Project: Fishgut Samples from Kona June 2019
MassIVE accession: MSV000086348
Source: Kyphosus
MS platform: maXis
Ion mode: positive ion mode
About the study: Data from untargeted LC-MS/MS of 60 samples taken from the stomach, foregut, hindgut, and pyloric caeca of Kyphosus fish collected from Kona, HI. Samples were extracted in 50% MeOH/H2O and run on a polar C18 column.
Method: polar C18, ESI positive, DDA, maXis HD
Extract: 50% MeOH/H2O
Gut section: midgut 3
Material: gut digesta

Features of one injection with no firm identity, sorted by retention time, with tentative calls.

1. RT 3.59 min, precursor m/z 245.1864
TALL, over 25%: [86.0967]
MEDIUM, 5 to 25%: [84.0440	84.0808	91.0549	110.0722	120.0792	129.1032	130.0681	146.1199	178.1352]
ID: Likely formula C12H24N2O3 ([M+H]+, ion C12H25N2O3+).
Assigned peaks: 84.0440 = C4H6NO+; 84.0808 = C5H10N+; 86.0967 = C5H12N+; 91.0549 = C7H7+; 129.1032 = C6H13N2O+

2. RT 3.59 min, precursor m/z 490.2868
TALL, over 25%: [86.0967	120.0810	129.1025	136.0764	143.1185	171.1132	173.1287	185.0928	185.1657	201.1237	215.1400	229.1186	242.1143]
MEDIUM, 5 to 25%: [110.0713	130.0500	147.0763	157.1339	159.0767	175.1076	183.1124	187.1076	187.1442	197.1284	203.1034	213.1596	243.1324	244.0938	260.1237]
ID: Likely formula C21H39N5O8 ([M+H]+, ion C21H40N5O8+). This scan alone may not settle the call.
Assigned peaks: 86.0967 = C5H12N+; 110.0713 = C5H8N3+; 120.0810 = C8H10N+; 129.1025 = C6H13N2O+; 130.0500 = C5H8NO3+; 136.0764 = C8H10NO+; 143.1185 = C7H15N2O+; 147.0763 = C5H11N2O3+; 157.1339 = C8H17N2O+; 159.0767 = C6H11N2O3+; 171.1132 = C8H15N2O2+; 173.1287 = C8H17N2O2+; 175.1076 = C7H15N2O3+; 183.1124 = C9H15N2O2+; 185.0928 = C8H13N2O3+; 185.1657 = C10H21N2O+; 187.1076 = C8H15N2O3+; 187.1442 = C9H19N2O2+; 197.1284 = C10H17N2O2+; 201.1237 = C9H17N2O3+; 203.1034 = C8H15N2O4+; 213.1596 = C11H21N2O2+; 215.1400 = C10H19N2O3+; 229.1186 = C10H17N2O4+; 242.1143 = C10H16N3O4+; 243.1324 = C9H17N5O3+•; 244.0938 = C9H14N3O5+; 260.1237 = C10H18N3O5+

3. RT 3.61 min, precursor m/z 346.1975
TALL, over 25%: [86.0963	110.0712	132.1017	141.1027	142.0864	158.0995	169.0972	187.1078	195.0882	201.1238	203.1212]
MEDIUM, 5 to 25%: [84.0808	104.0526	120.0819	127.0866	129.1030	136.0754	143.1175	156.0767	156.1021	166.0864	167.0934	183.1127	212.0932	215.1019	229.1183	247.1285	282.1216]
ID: [M+H]+ of C15H27N3O6; a weak lead is Leu-Asp-Val, CC(C)CC(N)C(=O)NC(CC(=O)O)C(=O)NC(C(=O)O)C(C)C or something close to it.
Assigned peaks: 84.0808 = C5H10N+; 86.0963 = C5H12N+; 110.0712 = C5H8N3+; 127.0866 = C6H11N2O+; 129.1030 = C6H13N2O+; 132.1017 = C6H14NO2+; 136.0754 = C8H10NO+; 141.1027 = C7H13N2O+; 142.0864 = C7H12NO2+; 143.1175 = C7H15N2O+; 156.0767 = C6H10N3O2+; 156.1021 = C8H14NO2+; 166.0864 = C9H12NO2+; 167.0934 = C9H13NO2+•; 169.0972 = C8H13N2O2+; 183.1127 = C9H15N2O2+; 187.1078 = C8H15N2O3+; 195.0882 = C10H13NO3+•; 201.1238 = C9H17N2O3+; 215.1019 = C9H15N2O4+; 229.1183 = C10H17N2O4+; 247.1285 = C10H19N2O5+ loss of C5H9NO; 282.1216 = C13H18N2O5+•

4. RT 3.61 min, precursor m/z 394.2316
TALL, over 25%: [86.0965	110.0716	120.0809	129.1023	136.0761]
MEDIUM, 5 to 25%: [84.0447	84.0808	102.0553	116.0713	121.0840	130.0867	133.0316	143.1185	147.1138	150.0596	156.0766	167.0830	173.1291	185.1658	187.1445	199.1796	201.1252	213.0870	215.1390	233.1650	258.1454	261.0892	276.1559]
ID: Low-mass fragments fit 156.0766 C6H10N3O2+, 143.1185 C7H15N2O+, 136.0761 C8H10NO+, 130.0867 C6H12NO2+, 129.1023 C6H13N2O+, 120.0809 C8H10N+, 116.0713 C5H10NO2+, 110.0716 C5H8N3+, 102.0553 C4H8NO2+, 86.0965 C5H12N+, 84.0808 C5H10N+, 84.0447 C4H6NO+. Possible markers: 136.0761 (tyrosine immonium), 120.0809 (phenylalanine immonium), 110.0716 (histidine immonium). No formula scored well. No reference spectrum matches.

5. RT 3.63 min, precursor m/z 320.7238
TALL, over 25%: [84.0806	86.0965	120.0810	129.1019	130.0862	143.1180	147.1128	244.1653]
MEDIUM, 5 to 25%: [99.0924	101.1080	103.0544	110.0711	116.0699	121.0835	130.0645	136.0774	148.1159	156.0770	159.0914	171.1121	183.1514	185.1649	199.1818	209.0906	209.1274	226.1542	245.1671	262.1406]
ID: Low-mass fragments fit 120.0810 C8H10N+, 110.0711 C5H8N3+, 103.0544 C8H7+, 101.1080 C5H13N2+, 99.0924 C5H11N2+, 86.0965 C5H12N+, 84.0806 C5H10N+. Possible markers: 120.0810 (phenylalanine immonium), 110.0711 (histidine immonium), 86.0965 (leucine or isoleucine immonium). No formula scored well. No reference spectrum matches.

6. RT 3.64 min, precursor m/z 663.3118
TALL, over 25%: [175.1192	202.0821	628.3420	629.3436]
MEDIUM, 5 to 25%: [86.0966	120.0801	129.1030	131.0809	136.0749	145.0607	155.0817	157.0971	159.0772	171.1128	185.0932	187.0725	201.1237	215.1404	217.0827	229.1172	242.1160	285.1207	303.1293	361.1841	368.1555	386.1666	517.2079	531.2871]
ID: Low-mass fragments fit 171.1128 C8H15N2O2+, 157.0971 C7H13N2O2+, 155.0817 C7H11N2O2+, 145.0607 C5H9N2O3+, 129.1030 C6H13N2O+, 86.0966 C5H12N+. Possible markers: 86.0966 (leucine or isoleucine immonium). No formula scored well. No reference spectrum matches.

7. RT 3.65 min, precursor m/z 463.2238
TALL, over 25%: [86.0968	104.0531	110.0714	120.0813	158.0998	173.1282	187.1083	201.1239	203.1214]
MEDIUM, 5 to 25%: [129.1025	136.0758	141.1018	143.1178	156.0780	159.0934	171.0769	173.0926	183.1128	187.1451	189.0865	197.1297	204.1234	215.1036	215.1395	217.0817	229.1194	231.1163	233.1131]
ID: Low-mass fragments fit 173.0926 C7H13N2O3+, 171.0769 C7H11N2O3+, 143.1178 C7H15N2O+, 136.0758 C8H10NO+, 129.1025 C6H13N2O+, 120.0813 C8H10N+, 110.0714 C5H8N3+, 86.0968 C5H12N+. Possible markers: 136.0758 (tyrosine immonium), 120.0813 (phenylalanine immonium), 110.0714 (histidine immonium). No formula scored well. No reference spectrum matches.

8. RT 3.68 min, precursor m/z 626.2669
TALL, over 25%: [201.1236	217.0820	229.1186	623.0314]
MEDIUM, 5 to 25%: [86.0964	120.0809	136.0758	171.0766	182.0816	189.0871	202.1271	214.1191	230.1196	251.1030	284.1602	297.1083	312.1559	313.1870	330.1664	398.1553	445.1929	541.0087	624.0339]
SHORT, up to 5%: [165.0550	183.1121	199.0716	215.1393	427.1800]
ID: [M+H]+ of C27H39N5O12; a weak lead is CC(C)CC(NC(=O)C(N)CC(=O)O)C(=O)NC(C(=O)NC(CC(=O)O)C(=O)NC(Cc1ccc(O)cc1)C(=O)O)C(C)O or something close to it. Likely class: Polypeptides.
Assigned peaks: 86.0964 = C5H12N+; 120.0809 = C8H10N+; 136.0758 = C8H10NO+; 165.0550 = C9H9O3+; 171.0766 = C7H11N2O3+; 182.0816 = C9H12NO3+; 183.1121 = C9H15N2O2+; 189.0871 = C7H13N2O4+; 199.0716 = C8H11N2O4+; 201.1236 = C9H17N2O3+; 214.1191 = C9H16N3O3+; 215.1393 = C10H19N2O3+; 217.0820 = C8H13N2O5+; 229.1186 = C10H17N2O4+; 251.1030 = C12H15N2O4+; 284.1602 = C13H22N3O4+; 297.1083 = C13H17N2O6+; 312.1559 = C14H22N3O5+; 330.1664 = C14H24N3O6+; 398.1553 = C17H24N3O8+; 445.1929 = C18H29N4O9+
Possible structures for C27H39N5O12 [M+H]+ (probability): 0.56 CC(C)CC(NC(=O)C(N)CC(=O)O)C(=O)NC(C(=O)NC(CC(=O)O)C(=O)NC(Cc1ccc(O)cc1)C(=O)O)C(C)O; 0.44 something else

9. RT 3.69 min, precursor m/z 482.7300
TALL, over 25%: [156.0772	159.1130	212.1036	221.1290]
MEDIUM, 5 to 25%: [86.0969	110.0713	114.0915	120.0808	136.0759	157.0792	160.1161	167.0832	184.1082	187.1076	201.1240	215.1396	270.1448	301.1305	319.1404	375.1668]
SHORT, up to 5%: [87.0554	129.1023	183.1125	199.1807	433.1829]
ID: Low-mass fragments fit 159.1130 C7H15N2O2+, 136.0759 C8H10NO+, 120.0808 C8H10N+, 114.0915 C6H12NO+, 110.0713 C5H8N3+, 86.0969 C5H12N+. Possible markers: 120.0808 (phenylalanine immonium), 110.0713 (histidine immonium). No formula scored well. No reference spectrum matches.

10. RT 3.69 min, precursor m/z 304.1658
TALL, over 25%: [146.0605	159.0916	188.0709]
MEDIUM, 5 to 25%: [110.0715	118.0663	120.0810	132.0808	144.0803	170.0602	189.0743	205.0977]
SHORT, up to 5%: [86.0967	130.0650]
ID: [M+H]+ of C16H21N3O3; a weak lead is Val-trp, CC(C)C(N)C(=O)NC(Cc1c[nH]c2ccccc12)C(=O)O or something close to it.
Assigned peaks: 86.0967 = C5H12N+; 110.0715 = C5H8N3+; 120.0810 = C8H10N+; 130.0650 = C9H8N+; 132.0808 = C9H10N+; 144.0803 = C10H10N+; 146.0605 = C9H8NO+; 159.0916 = C10H11N2+; 170.0602 = C11H8NO+; 188.0709 = C11H10NO2+; 205.0977 = C11H13N2O2+ loss of C5H9NO
Possible structures for C16H21N3O3 [M+H]+ (probability): 0.63 Val-trp, CC(C)C(N)C(=O)NC(Cc1c[nH]c2ccccc12)C(=O)O; 0.07 2-(2-aminopentanoylamino)-3-(1H-indol-3-yl)propanoic acid, CCCC(N)C(=O)NC(Cc1c[nH]c2ccccc12)C(=O)O; 0.04 tryptophylvaline, CC(C)C(NC(=O)C(N)Cc1c[nH]c2ccccc12)C(=O)O; 0.26 something else

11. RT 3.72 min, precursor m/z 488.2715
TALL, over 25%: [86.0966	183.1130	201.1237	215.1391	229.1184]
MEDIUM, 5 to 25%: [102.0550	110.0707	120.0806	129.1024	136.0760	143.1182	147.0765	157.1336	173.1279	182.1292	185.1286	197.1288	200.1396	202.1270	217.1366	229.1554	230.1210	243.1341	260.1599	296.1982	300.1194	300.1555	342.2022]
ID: Ion formula probably C21H38N5O8+.
Assigned peaks: 86.0966 = C5H12N+; 102.0550 = C4H8NO2+; 110.0707 = C5H8N3+; 120.0806 = C8H10N+; 129.1024 = C6H13N2O+; 136.0760 = C8H10NO+; 143.1182 = C7H15N2O+; 147.0765 = C5H11N2O3+; 157.1336 = C8H17N2O+; 173.1279 = C8H17N2O2+; 182.1292 = C9H16N3O+; 183.1130 = C9H15N2O2+; 185.1286 = C9H17N2O2+; 197.1288 = C10H17N2O2+; 200.1396 = C9H18N3O2+; 201.1237 = C9H17N2O3+; 215.1391 = C10H19N2O3+; 229.1184 = C10H17N2O4+; 229.1554 = C11H21N2O3+; 243.1341 = C11H19N2O4+; 260.1599 = C11H22N3O4+; 300.1194 = C12H18N3O6+; 300.1555 = C13H22N3O5+; 342.2022 = C16H28N3O5+

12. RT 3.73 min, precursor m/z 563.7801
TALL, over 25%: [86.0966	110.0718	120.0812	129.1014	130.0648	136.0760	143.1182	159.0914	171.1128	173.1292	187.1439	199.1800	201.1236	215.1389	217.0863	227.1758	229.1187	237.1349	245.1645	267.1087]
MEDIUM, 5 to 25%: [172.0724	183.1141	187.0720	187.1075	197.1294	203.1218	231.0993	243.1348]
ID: Low-mass fragments fit 171.1128 C8H15N2O2+, 159.0914 C10H11N2+, 143.1182 C7H15N2O+, 136.0760 C8H10NO+, 130.0648 C9H8N+, 120.0812 C8H10N+, 86.0966 C5H12N+. Possible markers: 159.0914 (tryptophan immonium), 136.0760 (tyrosine immonium), 130.0648 (indole methylene). No formula scored well. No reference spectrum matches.

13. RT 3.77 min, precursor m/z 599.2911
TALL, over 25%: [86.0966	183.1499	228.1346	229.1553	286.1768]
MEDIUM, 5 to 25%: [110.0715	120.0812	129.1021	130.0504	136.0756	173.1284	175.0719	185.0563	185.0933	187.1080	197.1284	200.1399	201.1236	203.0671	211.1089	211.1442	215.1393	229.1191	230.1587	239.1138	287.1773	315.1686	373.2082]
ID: Low-mass fragments fit 173.1284 C8H17N2O2+, 136.0756 C8H10NO+, 130.0504 C5H8NO3+, 129.1021 C6H13N2O+, 120.0812 C8H10N+, 110.0715 C5H8N3+, 86.0966 C5H12N+. Possible markers: 136.0756 (tyrosine immonium), 120.0812 (phenylalanine immonium), 110.0715 (histidine immonium). No formula scored well. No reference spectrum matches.

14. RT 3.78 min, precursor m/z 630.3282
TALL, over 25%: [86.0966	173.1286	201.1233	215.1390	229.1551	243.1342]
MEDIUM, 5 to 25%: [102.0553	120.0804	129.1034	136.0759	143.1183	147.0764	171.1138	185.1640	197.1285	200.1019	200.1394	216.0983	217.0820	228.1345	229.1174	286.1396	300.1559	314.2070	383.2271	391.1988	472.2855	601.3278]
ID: Ion formula probably C30H44N7O8+. The call may need more than this one scan.
Assigned peaks: 86.0966 = C5H12N+; 102.0553 = C4H8NO2+; 120.0804 = C8H10N+; 136.0759 = C8H10NO+; 143.1183 = C7H15N2O+; 147.0764 = C5H11N2O3+; 171.1138 = C8H15N2O2+; 173.1286 = C8H17N2O2+; 197.1285 = C10H17N2O2+; 200.1394 = C9H18N3O2+; 201.1233 = C9H17N2O3+; 215.1390 = C10H19N2O3+; 216.0983 = C8H14N3O4+; 217.0820 = C8H13N2O5+; 228.1345 = C10H18N3O3+; 229.1174 = C8H15N5O3+•; 229.1551 = C11H21N2O3+; 243.1342 = C11H19N2O4+; 286.1396 = C12H20N3O5+; 314.2070 = C15H28N3O4+; 391.1988 = C19H27N4O5+; 472.2855 = C29H36N4O2+•

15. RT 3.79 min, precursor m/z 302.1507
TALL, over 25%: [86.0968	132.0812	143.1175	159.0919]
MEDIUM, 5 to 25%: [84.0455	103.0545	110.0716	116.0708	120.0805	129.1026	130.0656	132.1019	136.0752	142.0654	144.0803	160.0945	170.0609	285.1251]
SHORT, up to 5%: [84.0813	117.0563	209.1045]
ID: [M+H]+ of C16H19N3O3; probably trp-pro, NC(Cc1c[nH]c2ccccc12)C(=O)N1CCCC1C(=O)O or a near isomer.
Assigned peaks: 84.0813 = C5H10N+; 86.0968 = C5H12N+; 103.0545 = C8H7+; 110.0716 = C5H8N3+; 116.0708 = C5H10NO2+; 120.0805 = C8H10N+; 129.1026 = C6H13N2O+; 130.0656 = C9H8N+; 132.0812 = C9H10N+; 132.1019 = C6H14NO2+; 136.0752 = C8H10NO+; 142.0654 = C10H8N+; 143.1175 = C7H15N2O+; 144.0803 = C10H10N+; 159.0919 = C10H11N2+; 170.0609 = C11H8NO+
Possible structures for C16H19N3O3 [M+H]+ (probability): 0.76 trp-pro, NC(Cc1c[nH]c2ccccc12)C(=O)N1CCCC1C(=O)O; 0.24 something else

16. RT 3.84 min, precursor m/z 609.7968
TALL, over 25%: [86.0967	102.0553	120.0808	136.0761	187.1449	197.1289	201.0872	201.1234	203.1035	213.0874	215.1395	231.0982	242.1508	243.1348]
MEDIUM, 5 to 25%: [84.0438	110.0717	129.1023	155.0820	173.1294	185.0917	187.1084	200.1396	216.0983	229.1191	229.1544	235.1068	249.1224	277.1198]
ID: Low-mass fragments fit 155.0820 C7H11N2O2+, 136.0761 C8H10NO+, 129.1023 C6H13N2O+, 120.0808 C8H10N+, 102.0553 C4H8NO2+, 86.0967 C5H12N+, 84.0438 C4H6NO+. Possible markers: 136.0761 (tyrosine immonium), 120.0808 (phenylalanine immonium), 86.0967 (leucine or isoleucine immonium). No formula scored well. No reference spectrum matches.

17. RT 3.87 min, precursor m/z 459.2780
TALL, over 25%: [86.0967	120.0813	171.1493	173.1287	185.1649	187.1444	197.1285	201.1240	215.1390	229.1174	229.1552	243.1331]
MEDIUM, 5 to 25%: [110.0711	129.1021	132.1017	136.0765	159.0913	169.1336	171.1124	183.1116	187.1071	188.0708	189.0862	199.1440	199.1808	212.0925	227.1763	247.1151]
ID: Low-mass fragments fit 173.1287 C8H17N2O2+, 171.1493 C9H19N2O+, 169.1336 C9H17N2O+, 159.0913 C10H11N2+, 129.1021 C6H13N2O+, 120.0813 C8H10N+, 110.0711 C5H8N3+, 86.0967 C5H12N+. Possible markers: 120.0813 (phenylalanine immonium), 110.0711 (histidine immonium), 86.0967 (leucine or isoleucine immonium). No formula scored well. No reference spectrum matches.

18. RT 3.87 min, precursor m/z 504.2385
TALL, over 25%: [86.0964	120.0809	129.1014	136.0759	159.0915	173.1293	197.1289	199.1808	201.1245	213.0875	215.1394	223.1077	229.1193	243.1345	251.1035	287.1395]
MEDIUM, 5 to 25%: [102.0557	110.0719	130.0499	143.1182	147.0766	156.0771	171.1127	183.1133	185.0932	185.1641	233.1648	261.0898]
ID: Low-mass fragments fit 171.1127 C8H15N2O2+, 159.0915 C10H11N2+, 156.0771 C6H10N3O2+, 147.0766 C5H11N2O3+, 143.1182 C7H15N2O+, 136.0759 C8H10NO+, 130.0499 C5H8NO3+, 120.0809 C8H10N+, 102.0557 C4H8NO2+, 86.0964 C5H12N+. Possible markers: 159.0915 (tryptophan immonium), 136.0759 (tyrosine immonium), 120.0809 (phenylalanine immonium). No formula scored well. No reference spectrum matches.

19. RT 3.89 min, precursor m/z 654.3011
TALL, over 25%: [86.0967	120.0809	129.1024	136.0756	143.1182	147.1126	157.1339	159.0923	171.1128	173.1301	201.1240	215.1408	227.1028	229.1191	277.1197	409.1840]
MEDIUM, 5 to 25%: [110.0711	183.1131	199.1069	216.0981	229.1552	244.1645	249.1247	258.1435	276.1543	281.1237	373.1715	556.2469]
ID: Low-mass fragments fit 171.1128 C8H15N2O2+, 159.0923 C10H11N2+, 157.1339 C8H17N2O+, 147.1126 C6H15N2O2+, 143.1182 C7H15N2O+, 136.0756 C8H10NO+, 129.1024 C6H13N2O+, 120.0809 C8H10N+, 110.0711 C5H8N3+, 86.0967 C5H12N+. Possible markers: 159.0923 (tryptophan immonium), 136.0756 (tyrosine immonium), 120.0809 (phenylalanine immonium). No formula scored well. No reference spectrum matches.
